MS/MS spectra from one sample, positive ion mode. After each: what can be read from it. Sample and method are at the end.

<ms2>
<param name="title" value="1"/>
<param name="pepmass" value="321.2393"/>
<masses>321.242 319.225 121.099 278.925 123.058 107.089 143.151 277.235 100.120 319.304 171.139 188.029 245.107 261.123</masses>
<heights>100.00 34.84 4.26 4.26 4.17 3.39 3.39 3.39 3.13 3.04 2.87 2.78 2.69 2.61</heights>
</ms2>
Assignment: Tentative composition C18H34NaO3+. Another ion of the same compound would help confirm this. Retention time: 4.6 min.

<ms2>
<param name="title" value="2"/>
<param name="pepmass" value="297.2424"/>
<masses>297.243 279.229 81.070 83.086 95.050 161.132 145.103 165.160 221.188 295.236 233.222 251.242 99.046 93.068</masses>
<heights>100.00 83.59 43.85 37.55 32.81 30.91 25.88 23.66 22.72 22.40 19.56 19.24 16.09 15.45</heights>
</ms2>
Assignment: The ion is C18H33O3+. A better scan would help confirm this. Retention time: 4.7 min.

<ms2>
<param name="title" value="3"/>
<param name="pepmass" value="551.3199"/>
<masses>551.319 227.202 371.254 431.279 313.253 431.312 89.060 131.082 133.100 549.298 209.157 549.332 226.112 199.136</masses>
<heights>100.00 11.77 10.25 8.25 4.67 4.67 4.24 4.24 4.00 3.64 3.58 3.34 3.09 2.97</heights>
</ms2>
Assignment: Tentative composition C28H48NaO9+. A better scan would help confirm this. Retention time: 4.7 min.

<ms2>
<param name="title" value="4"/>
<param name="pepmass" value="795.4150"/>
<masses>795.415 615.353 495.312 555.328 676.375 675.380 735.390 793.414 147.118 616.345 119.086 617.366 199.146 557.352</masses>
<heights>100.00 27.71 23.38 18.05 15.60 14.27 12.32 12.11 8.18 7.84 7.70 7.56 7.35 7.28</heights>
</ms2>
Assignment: Mass differences fit C2H4O2 to 735.390, C6H12O6 to 615.353. Small ions: 119.086 C9H11+. Retention time: 4.7 min.

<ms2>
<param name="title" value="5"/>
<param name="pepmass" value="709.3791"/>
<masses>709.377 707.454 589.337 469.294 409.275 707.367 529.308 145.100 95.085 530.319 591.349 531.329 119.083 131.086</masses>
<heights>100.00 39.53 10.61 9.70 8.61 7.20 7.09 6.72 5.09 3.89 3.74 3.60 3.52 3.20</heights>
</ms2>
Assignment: Small ions: 131.086 C10H11+, 95.085 C7H11+. Retention time: 4.7 min.

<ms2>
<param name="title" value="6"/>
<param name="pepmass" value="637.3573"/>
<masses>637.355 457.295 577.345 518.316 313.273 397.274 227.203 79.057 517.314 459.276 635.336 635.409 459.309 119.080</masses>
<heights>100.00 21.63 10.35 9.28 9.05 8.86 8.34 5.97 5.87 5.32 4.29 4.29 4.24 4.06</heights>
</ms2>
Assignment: Mass differences fit C6H12O6 to 457.295. Retention time: 4.7 min.

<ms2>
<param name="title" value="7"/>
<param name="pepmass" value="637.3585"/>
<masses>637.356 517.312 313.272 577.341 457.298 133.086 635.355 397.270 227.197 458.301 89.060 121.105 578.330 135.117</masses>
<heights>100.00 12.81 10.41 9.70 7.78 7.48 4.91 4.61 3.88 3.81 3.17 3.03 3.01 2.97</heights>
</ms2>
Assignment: Small ions: 135.117 C10H15+, 133.086 C6H13O3+, 89.060 C4H9O2+. Commonly read as 133.086 (polyethylene glycol unit), 89.060 (polyethylene glycol unit), though other structures fit. Retention time: 4.7 min.

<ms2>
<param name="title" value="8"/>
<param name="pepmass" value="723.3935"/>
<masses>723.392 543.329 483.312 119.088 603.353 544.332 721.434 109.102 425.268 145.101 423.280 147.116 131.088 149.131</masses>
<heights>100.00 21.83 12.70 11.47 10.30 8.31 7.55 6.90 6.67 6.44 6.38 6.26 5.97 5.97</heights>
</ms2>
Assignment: Tentative composition C36H60NaO13+. Retention time: 4.7 min.

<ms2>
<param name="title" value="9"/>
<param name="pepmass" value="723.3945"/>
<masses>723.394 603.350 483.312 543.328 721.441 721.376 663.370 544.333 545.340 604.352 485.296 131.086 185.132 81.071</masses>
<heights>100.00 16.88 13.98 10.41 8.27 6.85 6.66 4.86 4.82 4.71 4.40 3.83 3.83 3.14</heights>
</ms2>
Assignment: Tentative composition C38H59O13+. Retention time: 4.7 min.
Peaks: 81.071 = C6H9+; 131.086 = C10H11+; 185.132 = C14H17+; 483.312 = C30H43O5+; 485.296 = C22H45O11+; 543.328 = C32H47O7+ loss of C6H12O6; 603.350 = C34H51O9+ loss of C4H8O4; 663.370 = C36H55O11+ loss of C2H4O2; 723.394 = C38H59O13+ precursor

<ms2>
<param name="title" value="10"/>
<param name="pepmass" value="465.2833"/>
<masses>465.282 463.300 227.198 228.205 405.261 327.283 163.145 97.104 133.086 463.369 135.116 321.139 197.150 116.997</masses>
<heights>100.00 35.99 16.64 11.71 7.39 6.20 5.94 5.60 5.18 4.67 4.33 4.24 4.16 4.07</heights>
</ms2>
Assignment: Mass differences fit C2H4O2 to 405.261. Small ions: 135.116 C10H15+, 133.086 C6H13O3+. Retention time: 4.7 min.

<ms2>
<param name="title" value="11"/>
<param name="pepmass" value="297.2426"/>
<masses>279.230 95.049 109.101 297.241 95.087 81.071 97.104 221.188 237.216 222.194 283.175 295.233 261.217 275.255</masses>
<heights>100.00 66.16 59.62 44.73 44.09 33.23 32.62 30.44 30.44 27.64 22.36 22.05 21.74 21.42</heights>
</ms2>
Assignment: The ion is C18H33O3+. Retention time: 4.7 min.

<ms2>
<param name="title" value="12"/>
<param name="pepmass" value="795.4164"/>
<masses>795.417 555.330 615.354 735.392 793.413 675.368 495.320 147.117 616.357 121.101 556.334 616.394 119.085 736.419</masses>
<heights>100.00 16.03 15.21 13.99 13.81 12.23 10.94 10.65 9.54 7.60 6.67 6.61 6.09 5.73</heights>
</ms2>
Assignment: Mass differences fit C2H4O2 to 735.392, C6H12O6 to 615.354. Small ions: 147.117 C11H15+, 121.101 C9H13+, 119.085 C9H11+. Retention time: 4.8 min.

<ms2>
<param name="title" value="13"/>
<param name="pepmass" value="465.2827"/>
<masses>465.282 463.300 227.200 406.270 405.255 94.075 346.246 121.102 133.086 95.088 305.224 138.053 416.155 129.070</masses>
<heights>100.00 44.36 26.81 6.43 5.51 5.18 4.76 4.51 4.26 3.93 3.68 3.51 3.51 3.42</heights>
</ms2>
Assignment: Small ions: 129.070 C10H9+, 121.102 C9H13+. Retention time: 4.8 min.

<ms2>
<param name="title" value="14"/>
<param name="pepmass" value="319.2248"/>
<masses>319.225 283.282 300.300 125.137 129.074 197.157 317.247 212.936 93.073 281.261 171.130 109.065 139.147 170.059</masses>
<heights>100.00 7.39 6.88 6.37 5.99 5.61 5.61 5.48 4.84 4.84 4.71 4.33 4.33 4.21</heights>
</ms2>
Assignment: The ion is C18H32NaO3+. Another ion of the same compound would help confirm this. Retention time: 4.8 min.

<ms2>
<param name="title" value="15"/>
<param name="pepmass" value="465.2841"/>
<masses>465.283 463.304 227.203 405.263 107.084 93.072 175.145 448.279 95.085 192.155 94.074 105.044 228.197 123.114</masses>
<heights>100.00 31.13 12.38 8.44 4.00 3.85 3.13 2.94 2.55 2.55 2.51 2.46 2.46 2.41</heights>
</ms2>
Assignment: Mass differences fit C2H4O2 to 405.263. Small ions: 105.044 C6H5N2+. Retention time: 4.8 min.

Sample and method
MS platform: maXis
Study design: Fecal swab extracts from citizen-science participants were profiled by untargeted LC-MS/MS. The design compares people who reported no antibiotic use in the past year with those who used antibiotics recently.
Method: RP C18 LC-MS/MS positive, maXis qTOF
Run type: blank
Title: AMG 500 antibiotics 09222016
